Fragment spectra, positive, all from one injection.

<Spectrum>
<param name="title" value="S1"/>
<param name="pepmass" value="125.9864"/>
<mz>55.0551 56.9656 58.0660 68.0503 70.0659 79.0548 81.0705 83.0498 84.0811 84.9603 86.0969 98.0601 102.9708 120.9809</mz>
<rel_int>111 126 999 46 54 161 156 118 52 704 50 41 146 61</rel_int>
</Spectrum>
No formula scored well. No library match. Retention time: 1.3 min.

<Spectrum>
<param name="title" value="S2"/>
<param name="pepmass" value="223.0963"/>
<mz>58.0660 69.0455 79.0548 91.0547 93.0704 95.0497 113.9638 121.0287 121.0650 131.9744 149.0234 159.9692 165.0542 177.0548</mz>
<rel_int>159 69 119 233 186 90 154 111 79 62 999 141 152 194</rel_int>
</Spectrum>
Tentatively Diethyl phthalate, CCOC(=O)c1ccccc1C(=O)OCC or a related isomer (C12H14O4, [M+H]+). Class: Benzene and substituted derivatives. Retention time: 1.3 min.
Candidates for C12H14O4 [M+H]+, with the chance of each: 0.35 Diethyl phthalate, CCOC(=O)c1ccccc1C(=O)OCC; 0.65 not listed
Annotated peaks: 177.0548 = C10H9O3+ (loss of C2H6O); 165.0542 = C9H9O3+ (loss of C3H6O); 149.0234 = C8H5O3+ (loss of C4H10O); 121.0650 = C8H9O+; 121.0287 = C7H5O2+; 95.0497 = C6H7O+; 93.0704 = C7H9+; 91.0547 = C7H7+; 79.0548 = C6H7+

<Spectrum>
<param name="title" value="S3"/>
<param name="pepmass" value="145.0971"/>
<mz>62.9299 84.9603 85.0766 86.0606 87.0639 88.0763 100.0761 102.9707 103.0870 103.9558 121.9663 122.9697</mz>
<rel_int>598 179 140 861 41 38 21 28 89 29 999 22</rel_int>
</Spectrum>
The ion is C6H13N2O2+. May be an in-source fragment. Some main peaks are unassigned, so the spectrum may be mixed. Retention time: 1.3 min.

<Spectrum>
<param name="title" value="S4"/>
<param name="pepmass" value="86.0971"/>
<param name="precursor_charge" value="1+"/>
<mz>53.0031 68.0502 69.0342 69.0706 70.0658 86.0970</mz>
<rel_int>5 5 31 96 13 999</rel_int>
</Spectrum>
Best ion formula, uncertain: C5H12N+. Retention time: 1.4 min.
Candidates, with the chance of each: 0.14 Piperidine, C1CCNCC1 as [M+H]+; 0.08 methyl-methylidene-propan-2-ylazanium, C=[N+](C)C(C)C as [M]+; 0.03 2-methylbutan-1-imine, CCC(C)C=N as [M+H]+; 0.75 not listed
Annotated peaks: 86.0970 = C5H12N+ precursor; 70.0658 = C4H8N+ (loss of CH4); 69.0706 = C5H9+ (loss of NH3)

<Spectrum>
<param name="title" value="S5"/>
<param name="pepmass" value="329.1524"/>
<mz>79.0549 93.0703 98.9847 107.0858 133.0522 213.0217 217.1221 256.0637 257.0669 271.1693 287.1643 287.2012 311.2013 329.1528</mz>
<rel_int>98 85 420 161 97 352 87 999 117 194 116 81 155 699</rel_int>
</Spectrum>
[M+H]+ of C15H24N2O4S, probably tiapride, CCN(CC)CCNC(=O)c1cc(S(C)(=O)=O)ccc1OC. Class: Benzene and substituted derivatives. Retention time: 1.4 min.
Candidates for C15H24N2O4S [M+H]+, with the chance of each: 0.87 tiapride, CCN(CC)CCNC(=O)c1cc(S(C)(=O)=O)ccc1OC; 0.13 not listed
Annotated peaks: 329.1528 = C15H25N2O4S+ precursor; 256.0637 = C11H14NO4S+ (piece *CCNC(=O)c1cc(S(C)(=O)=O)ccc1OC); 217.1221 = C14H17O2+; 213.0217 = C9H9O4S+ (piece *C(=O)c1cc(S(C)(=O)=O)ccc1OC); 107.0858 = C8H11+; 93.0703 = C7H9+; 79.0549 = C6H7+

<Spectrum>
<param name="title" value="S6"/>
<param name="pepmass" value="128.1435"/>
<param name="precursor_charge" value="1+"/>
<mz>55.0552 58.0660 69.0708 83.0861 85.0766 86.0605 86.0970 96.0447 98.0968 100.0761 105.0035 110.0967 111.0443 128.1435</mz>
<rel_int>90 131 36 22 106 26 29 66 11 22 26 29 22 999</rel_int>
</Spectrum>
Ion C8H18N+, likely [M+H]+ of C8H17N; structure open. Retention time: 1.4 min.
Annotated peaks: 128.1435 = C8H18N+ precursor; 98.0968 = C6H12N+ (loss of C2H6); 86.0970 = C5H12N+ (loss of C3H6); 83.0861 = C6H11+ (loss of C2H7N); 69.0708 = C5H9+ (loss of C3H9N); 58.0660 = C3H8N+ (loss of C5H10); 55.0552 = C4H7+ (loss of C4H11N)

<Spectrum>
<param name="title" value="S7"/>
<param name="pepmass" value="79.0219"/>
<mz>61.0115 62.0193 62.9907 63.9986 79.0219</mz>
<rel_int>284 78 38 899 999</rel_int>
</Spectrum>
Best ion formula, uncertain: C2H7OS+. Retention time: 1.4 min.
Candidates for C2H6OS [M+H]+, with the chance of each: 0.31 Dimethyl sulfoxide, C[S+](C)[O-]; 0.04 2-Mercaptoethanol, OCCS; 0.65 not listed
Annotated peaks: 79.0219 = C2H7OS+ precursor; 62.9907 = CH3OS+ (loss of CH4); 61.0115 = C2H5S+ (loss of H2O)

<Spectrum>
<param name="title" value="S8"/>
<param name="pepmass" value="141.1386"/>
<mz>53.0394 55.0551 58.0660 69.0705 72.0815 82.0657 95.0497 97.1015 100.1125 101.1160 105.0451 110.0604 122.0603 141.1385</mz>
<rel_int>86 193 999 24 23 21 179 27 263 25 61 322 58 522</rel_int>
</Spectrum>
Ion C8H17N2+, likely [M+H]+ of C8H16N2; structure open. Retention time: 1.4 min.
Annotated peaks: 141.1385 = C8H17N2+ precursor; 100.1125 = C6H14N+ (loss of C2H3N); 58.0660 = C3H8N+ (loss of C5H9N); 55.0551 = C4H7+ (loss of C4H10N2); 53.0394 = C4H5+ (loss of C4H12N2)

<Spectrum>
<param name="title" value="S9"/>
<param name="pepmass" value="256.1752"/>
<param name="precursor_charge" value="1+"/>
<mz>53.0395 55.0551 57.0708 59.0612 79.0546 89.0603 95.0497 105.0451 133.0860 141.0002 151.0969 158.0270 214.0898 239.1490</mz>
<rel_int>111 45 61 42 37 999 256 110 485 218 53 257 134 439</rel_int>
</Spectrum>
[M+NH4]+ of C10H22O6, probably pentaethylene glycol, OCCOCCOCCOCCOCCO. Class: Organooxygen compounds. Retention time: 1.4 min.
Candidates for C10H22O6 [M+NH4]+, with the chance of each: 0.84 pentaethylene glycol, OCCOCCOCCOCCOCCO; 0.16 not listed
Annotated peaks: 239.1490 = C10H23O6+ (loss of NH3); 151.0969 = C6H15O4+ (piece *OCCOCCOCCO); 133.0860 = C6H13O3+ (piece *CCOCCOCCO); 95.0497 = C6H7O+; 89.0603 = C4H9O2+ (piece *CCOCCO); 57.0708 = C4H9+; 55.0551 = C4H7+; 53.0395 = C4H5+

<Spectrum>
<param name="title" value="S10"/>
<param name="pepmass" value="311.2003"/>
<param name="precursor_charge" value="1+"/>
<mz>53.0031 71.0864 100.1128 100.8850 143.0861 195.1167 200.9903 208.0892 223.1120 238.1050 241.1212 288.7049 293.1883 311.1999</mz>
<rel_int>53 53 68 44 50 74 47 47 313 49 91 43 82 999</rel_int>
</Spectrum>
[M+H]+ of C21H26O2, probably Cannabinol, CCCCCc1cc(O)c2c(c1)OC(C)(C)c1ccc(C)cc1-2. A better scan would help confirm this. Retention time: 1.5 min.
Candidates for C21H26O2 [M+H]+, with the chance of each: 0.75 Cannabinol, CCCCCc1cc(O)c2c(c1)OC(C)(C)c1ccc(C)cc1-2; 0.25 not listed
Annotated peaks: 311.1999 = C21H27O2+ precursor; 223.1120 = C16H15O+ (loss of C5H12O); 208.0892 = C15H12O+•; 195.1167 = C15H15+; 143.0861 = C11H11+; 71.0864 = C5H11+ (piece *CCCCC); 53.0031 = C3HO+

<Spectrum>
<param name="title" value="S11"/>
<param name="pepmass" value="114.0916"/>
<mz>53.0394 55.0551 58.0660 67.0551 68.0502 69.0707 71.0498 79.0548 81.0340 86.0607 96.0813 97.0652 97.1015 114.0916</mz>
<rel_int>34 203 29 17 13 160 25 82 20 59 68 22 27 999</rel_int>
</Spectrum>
Ion C6H12NO+, likely [M+H]+ of C6H11NO; structure open. Retention time: 1.5 min.
Candidates, with the chance of each: 0.12 Caprolactam, OC1=NCCCCC1 as [M+H]+; 0.04 Aminocaproic acid, NCCCCCC(=O)O as [M+H-H2O]+; 0.04 Leucine, CC(C)CC(N)C(=O)O as [M+H-H2O]+; 0.03 3-iminohexan-2-one, CCCC(=N)C(C)=O as [M+H]+; 0.77 not listed
Annotated peaks: 114.0916 = C6H12NO+ precursor; 97.0652 = C6H9O+ (loss of NH3); 96.0813 = C6H10N+ (loss of H2O); 86.0607 = C4H8NO+ (loss of C2H4); 79.0548 = C6H7+ (loss of H2O + NH3); 71.0498 = C4H7O+ (loss of C2H5N); 69.0707 = C5H9+ (loss of CH3NO); 68.0502 = C4H6N+ (loss of C2H6O); 67.0551 = C5H7+ (loss of CH5NO); 58.0660 = C3H8N+ (loss of C3H4O); 55.0551 = C4H7+ (loss of C2H5NO); 53.0394 = C4H5+ (loss of C2H7NO)

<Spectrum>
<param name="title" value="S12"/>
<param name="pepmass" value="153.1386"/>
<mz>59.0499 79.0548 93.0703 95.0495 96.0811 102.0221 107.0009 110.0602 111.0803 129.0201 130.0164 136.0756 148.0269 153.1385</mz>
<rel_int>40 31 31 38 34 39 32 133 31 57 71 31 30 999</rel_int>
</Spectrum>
Best ion formula, uncertain: C9H17N2+. The call may need more than this one scan. Retention time: 1.5 min.

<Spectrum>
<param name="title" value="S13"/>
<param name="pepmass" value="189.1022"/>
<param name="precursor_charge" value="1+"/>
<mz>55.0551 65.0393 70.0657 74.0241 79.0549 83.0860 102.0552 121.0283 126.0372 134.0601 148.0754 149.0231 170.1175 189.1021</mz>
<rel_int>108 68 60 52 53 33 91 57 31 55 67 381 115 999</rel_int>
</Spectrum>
Best ion formula, uncertain: C11H13N2O+. The call may need more than this one scan. Retention time: 1.5 min.

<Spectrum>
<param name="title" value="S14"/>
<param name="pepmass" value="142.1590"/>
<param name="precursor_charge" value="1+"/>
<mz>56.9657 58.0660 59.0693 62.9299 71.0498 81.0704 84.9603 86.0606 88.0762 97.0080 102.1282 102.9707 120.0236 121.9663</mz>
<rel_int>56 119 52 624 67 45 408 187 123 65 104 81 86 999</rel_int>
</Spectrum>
The ion is C9H20N+. A better scan would help confirm this. Some main peaks are unassigned, so the spectrum may be mixed. Retention time: 1.5 min.

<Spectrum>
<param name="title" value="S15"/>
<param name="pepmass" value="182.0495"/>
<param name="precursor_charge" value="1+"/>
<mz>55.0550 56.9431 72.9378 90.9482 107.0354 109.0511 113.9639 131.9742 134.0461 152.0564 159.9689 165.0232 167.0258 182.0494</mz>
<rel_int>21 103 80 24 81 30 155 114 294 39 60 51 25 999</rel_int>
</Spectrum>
Tentatively 6-Methylthioguanine, CSc1nc(N)nc2[nH]cnc12 or a related isomer (C6H7N5S, [M+H]+). Retention time: 1.6 min.

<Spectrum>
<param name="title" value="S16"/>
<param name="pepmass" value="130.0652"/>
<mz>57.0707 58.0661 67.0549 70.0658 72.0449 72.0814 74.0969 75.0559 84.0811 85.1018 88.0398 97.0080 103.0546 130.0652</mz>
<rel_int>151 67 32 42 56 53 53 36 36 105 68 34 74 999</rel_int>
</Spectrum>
Precursor loses HCN to 103.0546. Small ions: 103.0546 C8H7+. No formula scored well. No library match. Retention time: 1.6 min.

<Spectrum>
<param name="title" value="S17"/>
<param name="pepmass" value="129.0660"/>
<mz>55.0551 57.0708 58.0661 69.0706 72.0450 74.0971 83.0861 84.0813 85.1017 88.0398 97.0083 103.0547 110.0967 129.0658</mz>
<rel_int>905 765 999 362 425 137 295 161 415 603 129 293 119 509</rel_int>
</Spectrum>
Best ion formula, uncertain: C5H9N2O2+. Retention time: 1.6 min.
Annotated peaks: 129.0658 = C5H9N2O2+ precursor; 88.0398 = C3H6NO2+ (loss of C2H3N); 72.0450 = C3H6NO+ (loss of C2H3NO); 58.0661 = C3H8N+ (loss of C2HNO2); 57.0708 = C4H9+ (loss of CN2O2); 55.0551 = C4H7+ (loss of CH2N2O2)

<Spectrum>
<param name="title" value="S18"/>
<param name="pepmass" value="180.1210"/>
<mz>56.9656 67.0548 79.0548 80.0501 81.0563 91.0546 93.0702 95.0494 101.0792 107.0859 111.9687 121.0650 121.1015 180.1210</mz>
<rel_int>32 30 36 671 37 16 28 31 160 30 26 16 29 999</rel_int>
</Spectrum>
No formula scored well. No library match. Retention time: 1.6 min.

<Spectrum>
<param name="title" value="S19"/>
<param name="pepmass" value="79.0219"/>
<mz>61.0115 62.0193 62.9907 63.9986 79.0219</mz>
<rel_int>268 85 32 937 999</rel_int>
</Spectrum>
Best ion formula, uncertain: C2H7OS+. Retention time: 1.6 min.
Candidates for C2H6OS [M+H]+, with the chance of each: 0.31 Dimethyl sulfoxide, C[S+](C)[O-]; 0.04 2-Mercaptoethanol, OCCS; 0.65 not listed
Annotated peaks: 79.0219 = C2H7OS+ precursor; 61.0115 = C2H5S+ (loss of H2O)

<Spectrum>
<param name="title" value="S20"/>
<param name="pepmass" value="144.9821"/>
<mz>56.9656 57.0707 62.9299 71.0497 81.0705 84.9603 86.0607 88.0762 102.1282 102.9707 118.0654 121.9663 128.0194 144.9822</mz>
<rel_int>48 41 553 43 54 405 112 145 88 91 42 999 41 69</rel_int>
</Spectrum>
Probably not a sample metabolite as such: iron adduct ion, FeC3H7NO2+. Retention time: 1.6 min.

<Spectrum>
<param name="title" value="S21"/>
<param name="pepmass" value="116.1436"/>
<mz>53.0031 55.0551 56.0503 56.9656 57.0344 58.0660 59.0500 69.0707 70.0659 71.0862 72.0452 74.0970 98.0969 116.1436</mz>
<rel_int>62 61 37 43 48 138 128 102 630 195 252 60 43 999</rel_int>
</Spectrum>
Best ion formula, uncertain: C7H18N+. The call may need more than this one scan. Retention time: 1.6 min.

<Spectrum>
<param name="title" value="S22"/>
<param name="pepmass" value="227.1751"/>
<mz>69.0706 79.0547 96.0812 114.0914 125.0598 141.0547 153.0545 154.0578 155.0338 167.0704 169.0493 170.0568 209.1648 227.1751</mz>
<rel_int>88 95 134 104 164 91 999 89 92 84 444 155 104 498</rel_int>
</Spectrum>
Best ion formula, uncertain: C12H23N2O2+. Another ion of the same compound would help confirm this. Some main peaks are unassigned, so the spectrum may be mixed. Retention time: 1.7 min.

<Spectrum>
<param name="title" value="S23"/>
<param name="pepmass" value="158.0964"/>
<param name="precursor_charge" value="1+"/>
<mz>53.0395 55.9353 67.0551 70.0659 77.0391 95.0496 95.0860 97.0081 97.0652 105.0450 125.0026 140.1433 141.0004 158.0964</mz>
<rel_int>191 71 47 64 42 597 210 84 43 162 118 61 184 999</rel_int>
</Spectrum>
Best ion formula, uncertain: C11H12N+. The call may need more than this one scan. Retention time: 1.7 min.

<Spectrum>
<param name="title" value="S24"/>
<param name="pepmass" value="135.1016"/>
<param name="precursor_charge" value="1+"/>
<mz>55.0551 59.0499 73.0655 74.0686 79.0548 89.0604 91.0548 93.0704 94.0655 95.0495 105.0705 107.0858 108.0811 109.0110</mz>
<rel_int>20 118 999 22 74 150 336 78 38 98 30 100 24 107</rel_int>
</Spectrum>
Best ion formula, uncertain: C6H15O3+. Another ion of the same compound would help confirm this. Retention time: 1.7 min.
Annotated peaks: 89.0604 = C4H9O2+ (loss of C2H6O); 73.0655 = C4H9O+ (loss of C2H6O2); 59.0499 = C3H7O+ (loss of C3H8O2)

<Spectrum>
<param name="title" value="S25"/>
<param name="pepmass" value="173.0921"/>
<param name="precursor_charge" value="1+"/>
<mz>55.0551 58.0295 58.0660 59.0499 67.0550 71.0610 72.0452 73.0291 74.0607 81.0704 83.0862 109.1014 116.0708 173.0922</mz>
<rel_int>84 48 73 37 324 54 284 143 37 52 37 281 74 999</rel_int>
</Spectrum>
Best ion formula, uncertain: C7H13N2O3+. Retention time: 1.7 min.
Annotated peaks: 173.0922 = C7H13N2O3+ precursor; 116.0708 = C5H10NO2+ (loss of C2H3NO); 83.0862 = C6H11+ (loss of CH2N2O3); 81.0704 = C6H9+ (loss of CH4N2O3); 74.0607 = C3H8NO+ (loss of C4H5NO2); 73.0291 = C3H5O2+; 72.0452 = C3H6NO+; 71.0610 = C3H7N2+; 67.0550 = C5H7+; 59.0499 = C3H7O+; 58.0660 = C3H8N+; 58.0295 = C2H4NO+; 55.0551 = C4H7+

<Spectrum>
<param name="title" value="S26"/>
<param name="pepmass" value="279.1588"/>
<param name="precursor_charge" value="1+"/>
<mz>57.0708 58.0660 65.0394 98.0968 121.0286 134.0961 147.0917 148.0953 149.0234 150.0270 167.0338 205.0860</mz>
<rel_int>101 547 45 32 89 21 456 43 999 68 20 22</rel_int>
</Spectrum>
Tentatively Diisobutyl phthalate, CC(C)COC(=O)c1ccccc1C(=O)OCC(C)C or a related isomer (C16H22O4, [M+H]+). Class: Benzene and substituted derivatives. Retention time: 1.7 min.
Candidates for C16H22O4 [M+H]+, with the chance of each: 0.23 Dibutyl phthalate, CCCCOC(=O)c1ccccc1C(=O)OCCCC; 0.08 Diisobutyl phthalate, CC(C)COC(=O)c1ccccc1C(=O)OCC(C)C; 0.07 Octyl hydrogen phthalate, CCCCCCCCOC(=O)c1ccccc1C(=O)O; 0.05 Butyl isobutyl phthalate, CCCCOC(=O)c1ccccc1C(=O)OCC(C)C; 0.57 not listed
Annotated peaks: 149.0234 = C8H5O3+; 121.0286 = C7H5O2+; 65.0394 = C5H5+; 57.0708 = C4H9+

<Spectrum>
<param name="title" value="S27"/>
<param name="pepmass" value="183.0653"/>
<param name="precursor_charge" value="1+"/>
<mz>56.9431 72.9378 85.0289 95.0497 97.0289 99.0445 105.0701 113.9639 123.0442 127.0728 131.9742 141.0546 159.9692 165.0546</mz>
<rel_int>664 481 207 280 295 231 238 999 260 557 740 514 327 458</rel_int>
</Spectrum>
Ion C9H11O4+, likely [M+H]+ of C9H10O4; structure open. Some main peaks are unassigned, so the spectrum may be mixed. Retention time: 1.7 min.

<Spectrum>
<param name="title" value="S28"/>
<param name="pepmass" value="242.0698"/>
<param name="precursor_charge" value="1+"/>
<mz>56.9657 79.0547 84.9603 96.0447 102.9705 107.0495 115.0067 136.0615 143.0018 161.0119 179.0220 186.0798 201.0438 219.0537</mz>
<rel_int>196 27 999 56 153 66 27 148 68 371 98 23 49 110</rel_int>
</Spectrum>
Probably not a sample metabolite as such: calcium adduct ion, CaC9H16NO4+. Retention time: 1.8 min.

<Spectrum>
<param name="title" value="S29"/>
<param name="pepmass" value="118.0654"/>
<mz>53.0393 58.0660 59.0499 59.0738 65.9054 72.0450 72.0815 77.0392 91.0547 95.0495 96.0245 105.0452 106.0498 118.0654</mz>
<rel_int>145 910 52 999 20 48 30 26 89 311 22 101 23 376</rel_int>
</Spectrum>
The ion is C8H8N+. Retention time: 1.8 min.

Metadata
Species named by the depositors: Water
This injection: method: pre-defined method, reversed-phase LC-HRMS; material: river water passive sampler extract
Keywords: Network
